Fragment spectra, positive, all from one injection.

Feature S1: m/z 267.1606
over 25%: 137.061 [C8H9O2+ loss of C7H14O2]
5 to 25%: 109.069 111.045 [C6H7O2+ loss of C9H16O2] 132.093 135.079 138.065 161.094 165.087 167.068 185.131 [C14H17+ loss of CH6O4]
Best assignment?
Composition C15H23O4+; not identified further. This scan alone may not settle the call. Retention time: 4.3 min.

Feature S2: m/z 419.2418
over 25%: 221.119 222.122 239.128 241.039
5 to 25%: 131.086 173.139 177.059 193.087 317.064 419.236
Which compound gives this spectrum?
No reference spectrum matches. Formula: undetermined. Fragments with one fitting formula: 131.086 C10H11+. Retention time: 4.6 min.

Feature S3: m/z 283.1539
over 25%: 107.086 [C8H11+ loss of C7H12O5] 139.078 141.057 145.099 149.061 [C9H9O2+ loss of C6H14O3] 150.061 181.123 [C11H17O2+ loss of C4H6O3]
5 to 25%: 119.087 125.060 [C7H9O2+ loss of C8H14O3] 125.097 [C8H13O+ loss of C7H10O4]
What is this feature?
C15H23O5+; most likely C15H22O5 as [M+H]+. No structure assigned. Retention time: 4.5 min.

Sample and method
Organism: Oculina patagonica
Mass spectrometer: maXis
This injection: treatment: coral with the two vibrios in separate membranes; material: coral tissue; method: C18 reversed phase, ESI positive, maXis Q-TOF; setting: 28 °C
Title: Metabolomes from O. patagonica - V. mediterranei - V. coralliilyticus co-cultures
